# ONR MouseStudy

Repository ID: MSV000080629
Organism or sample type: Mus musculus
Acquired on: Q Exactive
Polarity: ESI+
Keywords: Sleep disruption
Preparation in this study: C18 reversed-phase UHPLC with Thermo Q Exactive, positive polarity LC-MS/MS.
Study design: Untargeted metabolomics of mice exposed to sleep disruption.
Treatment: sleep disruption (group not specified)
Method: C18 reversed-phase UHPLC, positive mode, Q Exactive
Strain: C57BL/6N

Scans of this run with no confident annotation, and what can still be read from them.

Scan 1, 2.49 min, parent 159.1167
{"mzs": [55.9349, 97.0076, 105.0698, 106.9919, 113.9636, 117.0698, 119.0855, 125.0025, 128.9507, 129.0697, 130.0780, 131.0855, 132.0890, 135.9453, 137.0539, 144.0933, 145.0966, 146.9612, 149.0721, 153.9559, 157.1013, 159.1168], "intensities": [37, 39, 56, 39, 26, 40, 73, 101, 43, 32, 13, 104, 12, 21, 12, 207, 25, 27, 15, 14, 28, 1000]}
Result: Tentative composition C12H15+.
Annotated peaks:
  105.0698 C8H9+
  117.0698 C9H9+
  119.0855 C9H11+
  129.0697 C10H9+
  131.0855 C10H11+
  144.0933 C11H12+•
  159.1168 precursor

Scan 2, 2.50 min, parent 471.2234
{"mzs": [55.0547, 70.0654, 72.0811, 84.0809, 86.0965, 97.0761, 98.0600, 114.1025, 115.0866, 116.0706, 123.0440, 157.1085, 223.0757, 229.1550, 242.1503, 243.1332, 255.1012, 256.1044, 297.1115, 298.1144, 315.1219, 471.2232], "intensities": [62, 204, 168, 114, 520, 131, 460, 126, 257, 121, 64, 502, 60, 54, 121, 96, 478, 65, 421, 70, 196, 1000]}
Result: Low-mass fragments fit 116.0706 C5H10NO2+, 115.0866 C5H11N2O+, 97.0761 C5H9N2+, 86.0965 C5H12N+, 84.0809 C5H10N+, 72.0811 C4H10N+, 70.0654 C4H8N+, 55.0547 C4H7+. Possible markers: 86.0965 (leucine or isoleucine immonium), 84.0809 (lysine or pipecolate immonium), 70.0654 (proline immonium). Formula candidates: C24H31N4O6+ (score 0.49, explains 100%).

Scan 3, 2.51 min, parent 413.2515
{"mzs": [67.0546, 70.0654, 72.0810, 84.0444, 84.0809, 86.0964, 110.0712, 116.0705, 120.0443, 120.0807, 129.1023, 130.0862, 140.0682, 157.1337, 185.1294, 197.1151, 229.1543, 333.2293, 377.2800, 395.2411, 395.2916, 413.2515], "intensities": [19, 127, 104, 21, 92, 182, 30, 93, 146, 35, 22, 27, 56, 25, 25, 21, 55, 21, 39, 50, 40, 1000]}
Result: Tentative composition C23H33N4O3+. This scan alone may not settle the call.
Annotated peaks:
  67.0546 C5H7+
  70.0654 C4H8N+
  72.0810 C4H10N+
  84.0444 C4H6NO+
  84.0809 C5H10N+
  86.0964 C5H12N+
  110.0712 C5H8N3+
  116.0705 C5H10NO2+
  120.0443 C7H6NO+
  120.0807 C8H10N+
  129.1023 C6H13N2O+
  130.0862 C6H12NO2+
  140.0682 C5H8N4O+•
  157.1337 C8H17N2O+
  185.1294 C9H17N2O2+
  197.1151 C9H15N3O2+•
  229.1543 C11H21N2O3+
  333.2293 C18H29N4O2+
  413.2515 precursor
